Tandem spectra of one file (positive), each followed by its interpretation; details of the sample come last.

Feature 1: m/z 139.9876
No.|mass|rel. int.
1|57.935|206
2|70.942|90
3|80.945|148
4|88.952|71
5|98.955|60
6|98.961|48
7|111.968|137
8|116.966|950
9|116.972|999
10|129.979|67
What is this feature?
Likely inorganic or metal-containing ion. Estimated probability 0.80. Retention 19.1 min.

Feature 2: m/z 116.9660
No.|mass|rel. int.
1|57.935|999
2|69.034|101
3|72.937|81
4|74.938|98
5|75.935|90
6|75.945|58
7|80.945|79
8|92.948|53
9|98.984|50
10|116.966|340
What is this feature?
Likely inorganic or metal-containing ion. Estimated probability 0.80. Retention 19.1 min.

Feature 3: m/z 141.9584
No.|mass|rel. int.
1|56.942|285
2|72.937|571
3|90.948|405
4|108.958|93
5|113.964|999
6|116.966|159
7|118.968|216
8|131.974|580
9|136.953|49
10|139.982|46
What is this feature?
Likely inorganic or metal-containing ion. Estimated probability 0.80. Retention 19.1 min.

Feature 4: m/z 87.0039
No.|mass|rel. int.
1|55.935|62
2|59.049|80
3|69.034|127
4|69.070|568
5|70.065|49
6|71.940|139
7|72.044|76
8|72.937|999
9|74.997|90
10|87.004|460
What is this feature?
No confident formula. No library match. Retention 19.1 min.

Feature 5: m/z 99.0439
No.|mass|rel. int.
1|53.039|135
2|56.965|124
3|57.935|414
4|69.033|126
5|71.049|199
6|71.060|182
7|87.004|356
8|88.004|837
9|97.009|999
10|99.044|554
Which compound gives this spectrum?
Ion formula probably C5H7O2+. Retention 19.1 min.

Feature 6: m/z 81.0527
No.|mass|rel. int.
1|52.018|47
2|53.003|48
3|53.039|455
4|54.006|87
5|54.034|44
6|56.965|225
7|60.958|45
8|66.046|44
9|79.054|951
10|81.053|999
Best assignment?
No confident formula. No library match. Retention 19.2 min.

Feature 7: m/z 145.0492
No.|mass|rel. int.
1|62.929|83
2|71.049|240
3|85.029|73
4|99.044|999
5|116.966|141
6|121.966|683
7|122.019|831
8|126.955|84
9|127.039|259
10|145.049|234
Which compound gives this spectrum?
Ion formula C6H9O4+; adduct and structure open. Retention 19.2 min.

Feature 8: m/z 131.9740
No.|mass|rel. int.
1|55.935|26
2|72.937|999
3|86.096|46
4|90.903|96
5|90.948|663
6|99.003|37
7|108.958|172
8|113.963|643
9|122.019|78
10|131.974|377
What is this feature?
Likely inorganic or metal-containing ion. Estimated probability 0.80. Retention 19.2 min.

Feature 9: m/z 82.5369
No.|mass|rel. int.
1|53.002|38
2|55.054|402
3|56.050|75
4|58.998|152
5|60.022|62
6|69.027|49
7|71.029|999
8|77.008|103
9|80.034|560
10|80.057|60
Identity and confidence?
No confident formula. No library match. Retention 19.2 min.

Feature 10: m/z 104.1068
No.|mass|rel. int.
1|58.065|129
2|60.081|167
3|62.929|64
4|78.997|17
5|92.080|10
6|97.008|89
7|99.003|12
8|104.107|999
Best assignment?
Tentatively Choline, C[N+](C)(C)CCO or a related isomer (C5H14NO, [M]+). Class: Organonitrogen compounds. Estimated probability 0.68. Retention 19.2 min.
Peak assignments: m/z 58.065 C3H8N+ | m/z 60.081 C3H10N+ | m/z 104.107 C5H14NO+ (precursor)
Chance of each structure for C5H14NO [M]+: Choline, C[N+](C)(C)CCO (46%) | something else (54%)

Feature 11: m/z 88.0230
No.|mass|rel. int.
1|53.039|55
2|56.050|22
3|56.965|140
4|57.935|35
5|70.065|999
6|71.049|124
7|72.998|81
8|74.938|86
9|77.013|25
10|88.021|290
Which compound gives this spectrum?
No confident formula. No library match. Retention 19.2 min.

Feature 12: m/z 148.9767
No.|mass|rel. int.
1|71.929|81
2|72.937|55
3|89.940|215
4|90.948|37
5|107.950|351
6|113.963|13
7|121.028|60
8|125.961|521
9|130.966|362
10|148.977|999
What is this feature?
Likely inorganic or metal-containing ion. Estimated probability 0.80. Retention 19.2 min.

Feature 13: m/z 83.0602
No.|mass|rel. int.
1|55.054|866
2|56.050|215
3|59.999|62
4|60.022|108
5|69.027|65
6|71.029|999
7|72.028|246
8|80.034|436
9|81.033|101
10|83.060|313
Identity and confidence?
C4H7N2+; most likely C4H6N2 as [M+H]+. No structure assigned. Retention 19.2 min.

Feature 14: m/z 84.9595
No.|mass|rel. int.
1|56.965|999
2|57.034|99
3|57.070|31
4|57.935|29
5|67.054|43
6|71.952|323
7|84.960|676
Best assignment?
Likely inorganic or metal-containing ion. This scan alone may not settle the call. Estimated probability 0.78. Retention 19.2 min.

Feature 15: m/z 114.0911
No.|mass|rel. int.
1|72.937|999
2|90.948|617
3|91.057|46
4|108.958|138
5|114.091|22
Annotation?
Ion formula probably C6H12NO+. Much of the strong signal is not assigned to this ion. Retention 19.2 min.

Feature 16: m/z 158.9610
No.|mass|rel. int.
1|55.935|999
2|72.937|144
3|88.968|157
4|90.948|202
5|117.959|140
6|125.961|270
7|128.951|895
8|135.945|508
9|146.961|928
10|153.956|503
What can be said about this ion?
Likely inorganic or metal-containing ion. Estimated probability 0.80. Retention 19.2 min.

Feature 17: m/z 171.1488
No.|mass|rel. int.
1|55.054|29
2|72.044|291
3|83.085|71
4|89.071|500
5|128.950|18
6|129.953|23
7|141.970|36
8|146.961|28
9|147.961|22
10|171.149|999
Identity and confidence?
C9H19N2O+; most likely C9H18N2O as [M+H]+. No structure assigned. Estimated probability 0.89. Retention 19.2 min.
Peak assignments: m/z 55.054 C4H7+ | m/z 72.044 C3H6NO+ | m/z 83.085 C6H11+ | m/z 89.071 C3H9N2O+ | m/z 171.149 C9H19N2O+ (precursor)
Chance of each structure for C9H18N2O [M+H]+: 3-Cyclohexyl-1,1-dimethylurea, CN(C)C(=O)NC1CCCCC1 (28%) | something else (72%)

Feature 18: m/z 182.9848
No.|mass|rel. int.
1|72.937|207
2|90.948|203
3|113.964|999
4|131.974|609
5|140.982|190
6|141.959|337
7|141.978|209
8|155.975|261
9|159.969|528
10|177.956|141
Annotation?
Likely inorganic or metal-containing ion. Estimated probability 0.80. Retention 19.2 min.

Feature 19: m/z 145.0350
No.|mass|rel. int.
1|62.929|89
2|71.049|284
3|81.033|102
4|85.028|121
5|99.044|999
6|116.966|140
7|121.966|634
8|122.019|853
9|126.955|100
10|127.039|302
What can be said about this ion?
Small ions: 99.044 C5H7O2+, 85.028 C4H5O2+, 71.049 C4H7O+. No confident formula. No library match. Retention 19.2 min.

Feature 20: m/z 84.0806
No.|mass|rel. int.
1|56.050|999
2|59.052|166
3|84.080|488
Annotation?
Ion formula C5H10N+; adduct and structure open. This scan alone may not settle the call. Estimated probability 0.98. Retention 19.2 min.
Peak assignments: m/z 56.050 C3H6N+ | m/z 84.080 C5H10N+ (precursor)

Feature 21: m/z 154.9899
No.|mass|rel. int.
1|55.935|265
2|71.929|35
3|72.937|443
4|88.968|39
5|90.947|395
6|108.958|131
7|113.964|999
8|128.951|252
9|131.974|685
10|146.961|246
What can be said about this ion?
Likely inorganic or metal-containing ion. Estimated probability 0.80. Retention 19.2 min.

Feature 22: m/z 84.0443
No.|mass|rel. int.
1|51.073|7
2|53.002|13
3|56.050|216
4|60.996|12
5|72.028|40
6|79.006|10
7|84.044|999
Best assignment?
C4H6NO+; most likely C4H5NO as [M+H]+. No structure assigned. Estimated probability 0.83. Retention 19.2 min.
Peak assignments: m/z 53.002 C3HO+ | m/z 56.050 C3H6N+ | m/z 84.044 C4H6NO+ (precursor)

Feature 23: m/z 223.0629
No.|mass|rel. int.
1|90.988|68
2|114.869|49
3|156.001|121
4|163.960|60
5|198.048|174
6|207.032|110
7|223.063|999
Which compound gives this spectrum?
Likely siloxane background ion. This scan alone may not settle the call. Estimated probability 0.93. Retention 19.2 min.

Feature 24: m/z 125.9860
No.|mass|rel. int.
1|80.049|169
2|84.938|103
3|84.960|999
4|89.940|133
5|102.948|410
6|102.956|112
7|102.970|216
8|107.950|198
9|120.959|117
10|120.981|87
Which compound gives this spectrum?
Likely inorganic or metal-containing ion. Estimated probability 0.80. Retention 19.2 min.

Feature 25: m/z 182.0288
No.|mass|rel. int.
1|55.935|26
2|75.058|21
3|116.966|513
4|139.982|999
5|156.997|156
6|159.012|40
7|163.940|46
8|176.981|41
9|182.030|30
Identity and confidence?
Likely inorganic or metal-containing ion. Estimated probability 0.80. Retention 19.2 min.

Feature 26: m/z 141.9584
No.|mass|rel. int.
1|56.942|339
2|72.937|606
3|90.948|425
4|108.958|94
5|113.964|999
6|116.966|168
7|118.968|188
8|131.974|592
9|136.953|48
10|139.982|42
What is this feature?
Likely inorganic or metal-containing ion. Estimated probability 0.80. Retention 19.3 min.

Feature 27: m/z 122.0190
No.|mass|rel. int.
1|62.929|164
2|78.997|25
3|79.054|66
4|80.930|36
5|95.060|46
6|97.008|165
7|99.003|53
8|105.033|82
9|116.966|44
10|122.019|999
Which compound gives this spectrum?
No confident formula. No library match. Retention 19.3 min.

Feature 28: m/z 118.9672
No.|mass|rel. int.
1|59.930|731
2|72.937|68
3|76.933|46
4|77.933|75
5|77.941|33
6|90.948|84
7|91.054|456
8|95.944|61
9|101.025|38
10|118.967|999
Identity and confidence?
Likely inorganic or metal-containing ion. Estimated probability 0.80. Retention 19.3 min.

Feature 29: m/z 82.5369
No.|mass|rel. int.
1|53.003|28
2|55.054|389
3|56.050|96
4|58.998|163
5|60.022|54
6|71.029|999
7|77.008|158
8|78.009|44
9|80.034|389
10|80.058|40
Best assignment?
No confident formula. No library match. Retention 19.3 min.

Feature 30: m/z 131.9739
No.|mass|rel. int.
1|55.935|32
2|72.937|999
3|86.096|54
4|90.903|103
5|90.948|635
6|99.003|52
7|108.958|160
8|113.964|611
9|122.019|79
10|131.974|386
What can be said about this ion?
Likely inorganic or metal-containing ion. Estimated probability 0.80. Retention 19.3 min.

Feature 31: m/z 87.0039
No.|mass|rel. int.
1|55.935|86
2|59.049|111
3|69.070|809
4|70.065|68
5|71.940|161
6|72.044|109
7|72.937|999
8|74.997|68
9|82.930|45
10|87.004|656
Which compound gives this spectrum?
No confident formula. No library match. Retention 19.3 min.

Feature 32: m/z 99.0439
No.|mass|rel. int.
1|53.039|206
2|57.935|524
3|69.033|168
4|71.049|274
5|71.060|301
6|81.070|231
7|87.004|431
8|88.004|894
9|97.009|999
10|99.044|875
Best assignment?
Ion formula probably C5H7O2+. Retention 19.3 min.

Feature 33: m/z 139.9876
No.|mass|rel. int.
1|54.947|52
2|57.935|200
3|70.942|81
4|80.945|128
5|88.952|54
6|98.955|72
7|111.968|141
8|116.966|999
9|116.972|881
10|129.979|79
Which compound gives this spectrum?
Likely inorganic or metal-containing ion. Estimated probability 0.80. Retention 19.3 min.

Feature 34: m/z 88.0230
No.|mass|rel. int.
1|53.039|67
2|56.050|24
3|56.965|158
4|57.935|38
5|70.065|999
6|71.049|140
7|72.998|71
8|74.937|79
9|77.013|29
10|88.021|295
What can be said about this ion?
No confident formula. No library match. Retention 19.3 min.

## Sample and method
Organism: Homo sapiens
Sample metadata: method: LC-MS/MS positive, data-dependent MS2 setting IE2; material: plasma
Project: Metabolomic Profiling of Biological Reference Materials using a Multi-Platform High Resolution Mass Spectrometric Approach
